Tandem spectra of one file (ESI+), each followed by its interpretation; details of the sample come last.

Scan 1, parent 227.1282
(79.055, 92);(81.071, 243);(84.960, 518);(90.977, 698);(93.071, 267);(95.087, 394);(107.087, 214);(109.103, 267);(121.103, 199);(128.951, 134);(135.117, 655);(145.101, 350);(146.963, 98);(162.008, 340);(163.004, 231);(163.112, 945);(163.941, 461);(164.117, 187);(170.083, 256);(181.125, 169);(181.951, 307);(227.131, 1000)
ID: Precursor loses CH2O2 + H2O to 163.112, C5H8O4 to 95.087, C6H10O4 to 81.071. Small ions: 135.117 C10H15+, 95.087 C7H11+, 93.071 C7H9+, 81.071 C6H9+, 79.055 C6H7+. Observed at 3.4 min.

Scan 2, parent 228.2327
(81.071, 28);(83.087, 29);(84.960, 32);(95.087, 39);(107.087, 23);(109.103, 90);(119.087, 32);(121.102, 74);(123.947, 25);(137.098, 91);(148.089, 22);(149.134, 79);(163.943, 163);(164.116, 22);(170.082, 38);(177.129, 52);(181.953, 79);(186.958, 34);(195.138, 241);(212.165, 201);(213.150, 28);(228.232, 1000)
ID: Best ion formula, uncertain: C14H30NO+. This scan alone may not settle the call. Observed at 3.4 min.

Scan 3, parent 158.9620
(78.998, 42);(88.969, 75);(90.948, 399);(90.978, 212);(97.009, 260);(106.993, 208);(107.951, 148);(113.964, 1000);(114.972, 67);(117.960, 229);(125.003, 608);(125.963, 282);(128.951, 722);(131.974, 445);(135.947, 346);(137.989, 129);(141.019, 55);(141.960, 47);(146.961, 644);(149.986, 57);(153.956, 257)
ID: Likely inorganic or metal-containing ion. Observed at 3.4 min.

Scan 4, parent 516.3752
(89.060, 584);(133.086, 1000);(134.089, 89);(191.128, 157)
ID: Best ion formula, uncertain: C24H54NO10+. Observed at 3.4 min.
Structure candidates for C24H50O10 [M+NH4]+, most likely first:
  CC(CO)OCC(C)OCC(C)OCC(C)OCC(C)OCC(C)OCCOCCOCCO (in silico), p=15%
  other, p=85%
Assigned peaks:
  191.128 C9H19O4+
  133.086 C6H13O3+
  89.060 C4H9O2+

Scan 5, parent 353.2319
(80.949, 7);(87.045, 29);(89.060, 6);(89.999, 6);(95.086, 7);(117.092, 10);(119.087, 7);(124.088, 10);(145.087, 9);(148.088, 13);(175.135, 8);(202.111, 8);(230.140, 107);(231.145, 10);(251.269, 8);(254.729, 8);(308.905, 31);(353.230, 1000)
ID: Best ion formula, uncertain: C20H33O5+. This scan alone may not settle the call. Observed at 3.4 min.

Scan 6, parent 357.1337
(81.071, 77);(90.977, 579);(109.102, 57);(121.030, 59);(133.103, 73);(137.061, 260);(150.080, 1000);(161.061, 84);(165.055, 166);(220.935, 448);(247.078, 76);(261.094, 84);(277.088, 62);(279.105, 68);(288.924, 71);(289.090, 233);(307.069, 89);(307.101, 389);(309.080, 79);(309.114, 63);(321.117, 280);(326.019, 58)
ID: Best ion formula, uncertain: C20H21O6+. Much of the strong signal is not assigned to this ion. Observed at 3.4 min.

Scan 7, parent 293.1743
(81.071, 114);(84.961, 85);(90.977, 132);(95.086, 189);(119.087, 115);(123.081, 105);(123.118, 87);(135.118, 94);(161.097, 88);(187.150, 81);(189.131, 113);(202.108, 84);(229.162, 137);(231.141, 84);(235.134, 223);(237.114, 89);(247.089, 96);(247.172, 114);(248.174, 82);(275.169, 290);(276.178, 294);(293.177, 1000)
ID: Small ions: 123.081 C8H11O+, 95.086 C7H11+, 81.071 C6H9+. Observed at 3.4 min.

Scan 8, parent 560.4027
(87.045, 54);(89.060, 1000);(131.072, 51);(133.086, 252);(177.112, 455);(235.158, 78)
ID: C26H58NO11+; most likely C26H54O11 as [M+NH4]+. No structure assigned. Likely class: Organooxygen compounds. Observed at 3.4 min.
Structure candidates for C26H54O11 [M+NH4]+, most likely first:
  CC(CO)OCC(C)OCC(C)OCC(C)OCC(C)OCC(C)OCCOCCOCCOCCO (in silico), p=12%
  CC(O)COC(C)COC(C)COC(C)COC(C)COC(C)COCCOCCOCCOCCO (in silico), p=4%
  other, p=84%
Assigned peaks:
  177.112 C8H17O4+
  133.086 C6H13O3+
  89.060 C4H9O2+
  87.045 C4H7O2+

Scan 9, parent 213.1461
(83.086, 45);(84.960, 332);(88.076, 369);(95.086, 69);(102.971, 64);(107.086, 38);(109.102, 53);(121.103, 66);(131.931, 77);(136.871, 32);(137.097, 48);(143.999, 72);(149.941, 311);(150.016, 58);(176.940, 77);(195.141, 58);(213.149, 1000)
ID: No annotation. Observed at 3.4 min.

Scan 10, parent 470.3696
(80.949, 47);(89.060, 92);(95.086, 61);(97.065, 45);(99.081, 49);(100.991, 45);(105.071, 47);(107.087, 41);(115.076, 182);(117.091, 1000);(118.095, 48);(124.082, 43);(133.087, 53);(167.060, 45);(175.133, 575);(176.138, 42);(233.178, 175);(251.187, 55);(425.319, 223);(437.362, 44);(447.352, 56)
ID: C23H52NO8+; most likely C23H48O8 as [M+NH4]+. No structure assigned. This scan alone may not settle the call. Observed at 3.5 min.
Structure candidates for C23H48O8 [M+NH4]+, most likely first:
  CCOCC(C)OCC(C)OCC(C)OCC(C)OCC(C)OCC(C)OCC(C)O, p=26%
  CCOC(C)COC(C)COC(C)COC(C)COC(C)COC(C)COC(C)CO, p=7%
  COCC(C)OCC(C)OCC(C)OCC(C)OCC(C)OCC(C)OCC(C)OC, p=3%
  other, p=64%
Assigned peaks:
  233.178 C15H23NO+•
  175.133 C9H19O3+
  117.091 C6H13O2+
  115.076 C6H11O2+
  105.071 C8H9+
  99.081 C6H11O+
  97.065 C6H9O+
  95.086 C7H11+
  89.060 C4H9O2+

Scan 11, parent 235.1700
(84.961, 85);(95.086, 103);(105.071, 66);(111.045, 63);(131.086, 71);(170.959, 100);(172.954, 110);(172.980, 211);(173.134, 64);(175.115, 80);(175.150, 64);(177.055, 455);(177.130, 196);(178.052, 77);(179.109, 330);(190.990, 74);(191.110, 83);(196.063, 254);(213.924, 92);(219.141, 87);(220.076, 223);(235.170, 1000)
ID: C15H23O2+; most likely C15H22O2 as [M+H]+. No structure assigned. Observed at 3.5 min.

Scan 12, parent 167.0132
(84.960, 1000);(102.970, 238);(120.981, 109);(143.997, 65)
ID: Reads as calcium adduct ion (CaC5H7N2O2+). Observed at 3.5 min.

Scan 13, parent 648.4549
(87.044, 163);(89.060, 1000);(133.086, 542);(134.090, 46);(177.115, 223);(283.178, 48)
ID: Best ion formula, uncertain: C30H66NO13+. Observed at 3.5 min.
Assigned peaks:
  177.115 C11H15NO+•
  133.086 C6H13O3+
  89.060 C4H9O2+
  87.044 C4H7O2+

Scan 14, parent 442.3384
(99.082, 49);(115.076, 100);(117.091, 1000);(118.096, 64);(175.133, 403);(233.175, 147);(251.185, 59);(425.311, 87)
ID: Likely PPG (7), CC(O)COC(C)COC(C)COC(C)COC(C)COC(C)COC(C)CO (C21H44O8, [M+NH4]+). Observed at 3.6 min.
Structure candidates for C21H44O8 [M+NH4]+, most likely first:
  PPG (7), CC(O)COC(C)COC(C)COC(C)COC(C)COC(C)COC(C)CO, p=76%
  CC(O)COCC(C)OCC(C)OCC(C)OCC(C)OCC(C)OCC(C)O, p=4%
  other, p=20%
Assigned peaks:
  425.311 C21H45O8+
  251.185 C12H27O5+
  233.175 C12H25O4+
  175.133 C9H19O3+
  117.091 C6H13O2+
  115.076 C6H11O2+

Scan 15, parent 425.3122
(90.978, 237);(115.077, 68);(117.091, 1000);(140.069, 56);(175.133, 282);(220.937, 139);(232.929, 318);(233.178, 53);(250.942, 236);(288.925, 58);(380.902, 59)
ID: Likely PPG (7), CC(O)COC(C)COC(C)COC(C)COC(C)COC(C)COC(C)CO (C21H44O8, [M+H]+). Observed at 3.6 min.
Structure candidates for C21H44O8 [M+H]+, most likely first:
  PPG (7), CC(O)COC(C)COC(C)COC(C)COC(C)COC(C)COC(C)CO, p=77%
  CC(O)COCC(C)OCC(C)OCC(C)OCC(C)OCC(C)OCC(C)O, p=4%
  other, p=19%
Assigned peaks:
  175.133 C9H19O3+
  117.091 C6H13O2+

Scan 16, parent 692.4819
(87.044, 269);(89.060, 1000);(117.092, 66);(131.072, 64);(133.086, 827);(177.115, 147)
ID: Best ion formula, uncertain: C32H70NO14+. Likely class: Organooxygen compounds. Observed at 3.6 min.
Structure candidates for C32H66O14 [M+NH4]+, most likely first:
  CC(CO)OCC(C)OCC(C)OCC(C)OCC(C)OCC(C)OCCOCCOCCOCCOCCOCCOCCO (in silico), p=10%
  other, p=90%
Assigned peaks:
  177.115 C11H15NO+•
  133.086 C6H13O3+
  89.060 C4H9O2+
  87.044 C4H7O2+

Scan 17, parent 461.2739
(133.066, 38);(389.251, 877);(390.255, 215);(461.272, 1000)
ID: C21H42NaO9+; most likely C21H42O9 as [M+Na]+. No structure assigned. Observed at 3.6 min.
Structure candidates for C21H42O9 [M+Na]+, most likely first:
  CC(O)COC(C)COC(C)COC(C)COC(C)COC(C)COCCC(=O)O, p=24%
  CC(O)COC(C)COC(C)COC(C)COC(C)COC(C)COC(C)C(=O)O (in silico), p=11%
  other, p=65%
Assigned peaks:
  461.272 C21H42NaO9+ precursor
  389.251 C18H38NaO7+

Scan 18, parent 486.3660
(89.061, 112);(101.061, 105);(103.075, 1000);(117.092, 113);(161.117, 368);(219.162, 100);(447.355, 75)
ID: C23H52NO9+; most likely C23H48O9 as [M+NH4]+. No structure assigned. This scan alone may not settle the call. Observed at 3.6 min.
Assigned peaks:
  161.117 C8H17O3+
  103.075 C5H11O2+
  101.061 C5H9O2+
  89.061 C4H9O2+

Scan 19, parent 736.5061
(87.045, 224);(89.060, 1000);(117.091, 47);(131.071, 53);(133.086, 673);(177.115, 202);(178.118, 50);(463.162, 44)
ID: Best ion formula, uncertain: C34H74NO15+. Likely class: Organooxygen compounds. This scan alone may not settle the call. Observed at 3.6 min.
Assigned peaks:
  177.115 C11H15NO+•
  133.086 C6H13O3+
  117.091 C6H13O2+
  89.060 C4H9O2+
  87.045 C4H7O2+

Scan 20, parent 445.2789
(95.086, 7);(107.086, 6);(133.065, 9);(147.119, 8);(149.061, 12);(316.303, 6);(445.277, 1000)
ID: The ion is C21H42NaO8+. Another ion of the same compound would help confirm this. Observed at 3.6 min.

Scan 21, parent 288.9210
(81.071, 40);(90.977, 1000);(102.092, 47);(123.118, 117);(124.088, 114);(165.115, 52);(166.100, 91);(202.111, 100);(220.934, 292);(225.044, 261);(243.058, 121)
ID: Likely inorganic or metal-containing ion. Observed at 3.6 min.

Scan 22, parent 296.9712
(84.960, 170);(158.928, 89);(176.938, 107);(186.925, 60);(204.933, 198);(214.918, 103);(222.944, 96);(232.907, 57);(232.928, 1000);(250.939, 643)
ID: Likely inorganic or metal-containing ion. Observed at 3.7 min.

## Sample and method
Species: Zea mays
Mass spectrometer: Q-Exactive
Preparation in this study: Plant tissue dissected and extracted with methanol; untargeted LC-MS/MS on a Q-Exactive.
Extract: methanol
Material: corn plant tissue
Treatment: untreated control
Study: Corn-Bacillus Interaction V
MassIVE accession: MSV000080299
